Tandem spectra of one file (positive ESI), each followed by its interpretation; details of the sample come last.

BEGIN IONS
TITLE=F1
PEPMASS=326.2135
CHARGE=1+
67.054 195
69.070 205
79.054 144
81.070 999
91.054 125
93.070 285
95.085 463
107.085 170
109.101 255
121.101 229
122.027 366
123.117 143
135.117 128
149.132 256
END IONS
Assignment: [M+H]+ of C18H31NO2S; best candidate, uncertain: S-farnesylcysteine, CC(C)=CCCC(C)=CCCC(C)=CCSCC(N)C(=O)O. Confidence 0.69. RT 2.8 min.
Possible structures for C18H31NO2S [M+H]+ (probability): S-farnesylcysteine, CC(C)=CCCC(C)=CCCC(C)=CCSCC(N)C(=O)O 0.69; CC(C)=CCCC(C)=CCCC(C)=CCNC(CS)C(=O)O 0.08; something else 0.23
Peaks: 67.054 = C5H7+; 69.070 = C5H9+; 79.054 = C6H7+; 81.070 = C6H9+; 91.054 = C7H7+; 93.070 = C7H9+; 95.085 = C7H11+; 107.085 = C8H11+; 109.101 = C8H13+; 121.101 = C9H13+; 122.027 = C3H8NO2S+; 123.117 = C9H15+; 135.117 = C10H15+; 149.132 = C11H17+

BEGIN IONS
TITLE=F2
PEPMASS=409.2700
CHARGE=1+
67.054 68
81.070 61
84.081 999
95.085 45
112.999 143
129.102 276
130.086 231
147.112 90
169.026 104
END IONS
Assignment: Fragments with one fitting formula: 147.112 C6H15N2O2+, 130.086 C6H12NO2+, 129.102 C6H13N2O+, 84.081 C5H10N+, 81.070 C6H9+, 67.054 C5H7+. RT 2.8 min.

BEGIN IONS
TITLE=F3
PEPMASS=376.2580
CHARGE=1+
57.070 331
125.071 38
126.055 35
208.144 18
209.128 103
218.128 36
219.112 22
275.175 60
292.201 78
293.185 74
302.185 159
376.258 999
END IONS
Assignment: Likely CC(C)(C)C(=O)Nc1cc(NC(=O)C(C)(C)C)cc(NC(=O)C(C)(C)C)c1 (C21H33N3O3, [M+H]+). Confidence 0.75. RT 2.8 min.
Possible structures for C21H33N3O3 [M+H]+ (probability): CC(C)(C)C(=O)Nc1cc(NC(=O)C(C)(C)C)cc(NC(=O)C(C)(C)C)c1 0.75; something else 0.25
Peaks: 57.070 = C4H9+ (*C(C)(C)C); 125.071 = C6H9N2O+; 126.055 = C6H8NO2+; 208.144 = C11H18N3O+; 209.128 = C11H17N2O2+; 218.128 = C12H16N3O+; 219.112 = C12H15N2O2+; 275.175 = C16H23N2O2+ (*c1cc(NC(=O)C(C)(C)C)cc(NC(=O)C(C)(C)C)c1); 292.201 = C16H26N3O2+ (*Nc1cc(NC(=O)C(C)(C)C)cc(NC(=O)C(C)(C)C)c1); 293.185 = C16H25N2O3+; 302.185 = C17H24N3O2+; 376.258 = C21H34N3O3+ (precursor)

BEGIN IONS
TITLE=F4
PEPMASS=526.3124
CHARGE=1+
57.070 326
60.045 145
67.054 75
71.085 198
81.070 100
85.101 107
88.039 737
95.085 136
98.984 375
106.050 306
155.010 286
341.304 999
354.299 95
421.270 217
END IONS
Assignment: A weak lead: LPS 18:0, C24H48NO9P, [M+H]+. Confidence 0.70. RT 2.8 min.
Peaks: 57.070 = C4H9+; 60.045 = C2H6NO+; 67.054 = C5H7+; 71.085 = C5H11+; 81.070 = C6H9+; 85.101 = C6H13+; 88.039 = C3H6NO2+; 95.085 = C7H11+; 98.984 = H4O4P+; 106.050 = C3H8NO3+; 155.010 = C3H8O5P+; 341.304 = C21H41O3+; 354.299 = C21H40NO3+; 421.270 = C21H42O6P+

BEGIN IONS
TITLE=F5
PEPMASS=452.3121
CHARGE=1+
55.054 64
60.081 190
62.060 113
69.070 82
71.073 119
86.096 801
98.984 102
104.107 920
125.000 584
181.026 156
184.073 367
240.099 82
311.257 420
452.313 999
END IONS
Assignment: C22H47NO6P+; most likely C22H46NO6P as [M+H]+. No structure assigned. Confidence 0.97. RT 2.9 min.
Peaks: 55.054 = C4H7+; 60.081 = C3H10N+; 62.060 = C2H8NO+; 69.070 = C5H9+; 86.096 = C5H12N+; 98.984 = H4O4P+; 104.107 = C5H14NO+; 125.000 = C2H6O4P+; 181.026 = C5H10O5P+; 184.073 = C5H15NO4P+; 240.099 = C8H19NO5P+; 311.257 = C19H35O3+; 452.313 = C22H47NO6P+ (precursor)

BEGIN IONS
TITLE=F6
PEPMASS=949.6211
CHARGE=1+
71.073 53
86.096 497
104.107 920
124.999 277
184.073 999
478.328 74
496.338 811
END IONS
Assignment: Fragments with one fitting formula: 104.107 C5H14NO+, 86.096 C5H12N+. RT 2.9 min.

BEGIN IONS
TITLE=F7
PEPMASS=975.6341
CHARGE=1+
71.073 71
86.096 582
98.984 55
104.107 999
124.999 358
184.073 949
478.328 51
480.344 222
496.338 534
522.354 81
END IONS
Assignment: Fragments with one fitting formula: 104.107 C5H14NO+, 86.096 C5H12N+. RT 3.0 min.

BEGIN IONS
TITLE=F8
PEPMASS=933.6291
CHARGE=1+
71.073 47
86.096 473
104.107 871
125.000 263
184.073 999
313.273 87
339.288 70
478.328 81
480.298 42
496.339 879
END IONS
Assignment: Fragments with one fitting formula: 104.107 C5H14NO+, 86.096 C5H12N+. RT 3.0 min.

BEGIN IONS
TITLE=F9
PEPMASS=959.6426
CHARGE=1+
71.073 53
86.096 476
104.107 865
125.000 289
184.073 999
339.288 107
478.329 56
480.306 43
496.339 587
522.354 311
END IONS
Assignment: Fragments with one fitting formula: 104.107 C5H14NO+, 86.096 C5H12N+. RT 3.0 min.

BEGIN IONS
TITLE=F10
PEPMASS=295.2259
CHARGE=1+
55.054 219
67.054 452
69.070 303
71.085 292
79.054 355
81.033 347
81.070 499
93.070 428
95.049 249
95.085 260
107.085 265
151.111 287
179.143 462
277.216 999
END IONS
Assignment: A weak lead: FA 18:3;O, C18H30O3, [M+H]+. Confidence 0.55. RT 3.0 min.
Peaks: 55.054 = C4H7+; 67.054 = C5H7+; 69.070 = C5H9+; 71.085 = C5H11+; 79.054 = C6H7+; 81.033 = C5H5O+; 81.070 = C6H9+; 93.070 = C7H9+; 95.049 = C6H7O+; 95.085 = C7H11+; 107.085 = C8H11+; 151.111 = C10H15O+; 179.143 = C12H19O+; 277.216 = C18H29O2+

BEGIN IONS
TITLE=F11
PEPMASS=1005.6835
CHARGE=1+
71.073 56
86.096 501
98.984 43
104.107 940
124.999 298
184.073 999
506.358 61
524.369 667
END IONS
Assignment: Fragments with one fitting formula: 104.107 C5H14NO+, 86.096 C5H12N+. RT 3.0 min.

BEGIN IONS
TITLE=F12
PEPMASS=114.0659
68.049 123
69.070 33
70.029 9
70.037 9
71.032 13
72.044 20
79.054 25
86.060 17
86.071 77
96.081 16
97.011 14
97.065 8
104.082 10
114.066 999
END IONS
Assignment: The ion is C4H8N3O+. RT 3.1 min.

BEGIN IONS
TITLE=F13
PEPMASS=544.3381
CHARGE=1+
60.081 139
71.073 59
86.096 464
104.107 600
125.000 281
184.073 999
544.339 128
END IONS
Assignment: Ion formula probably C26H52NNaO7P+. Likely class: Glycerophospholipids. Another ion of the same compound would help confirm this. Confidence 0.89. RT 3.1 min.
Peaks: 60.081 = C3H10N+; 86.096 = C5H12N+; 104.107 = C5H14NO+; 544.339 = C26H52NNaO7P+ (precursor)

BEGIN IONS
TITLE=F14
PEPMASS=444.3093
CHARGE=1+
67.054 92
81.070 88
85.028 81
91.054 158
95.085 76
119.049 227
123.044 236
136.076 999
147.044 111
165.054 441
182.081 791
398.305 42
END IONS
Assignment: A weak lead: FA 18:2 amide of tyrosine, C27H41NO4, [M+H]+. Confidence 0.59. RT 3.1 min.
Peaks: 67.054 = C5H7+; 81.070 = C6H9+; 85.028 = C4H5O2+; 91.054 = C7H7+; 95.085 = C7H11+; 119.049 = C8H7O+; 123.044 = C7H7O2+; 136.076 = C8H10NO+; 147.044 = C9H7O2+; 165.054 = C9H9O3+; 182.081 = C9H12NO3+; 398.305 = C26H40NO2+

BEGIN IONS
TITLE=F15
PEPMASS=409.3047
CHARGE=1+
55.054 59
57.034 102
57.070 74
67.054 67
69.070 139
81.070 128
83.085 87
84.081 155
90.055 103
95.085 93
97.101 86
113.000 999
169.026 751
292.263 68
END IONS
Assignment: The ion is C23H41N2O4+. A better scan would help confirm this. RT 3.1 min.

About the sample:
Source: Mus musculus
Acquired on: Q Exactive
Treatment: Trypanosoma cruzi infection
Health: Chagas disease
Distance from anus: 50 cm
Method: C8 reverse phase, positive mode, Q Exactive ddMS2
Setting: duodenum
Material: small intestine tissue
Time: 12 days post infection
Dataset: Mice GIMap Small-Intestine Positive
MassIVE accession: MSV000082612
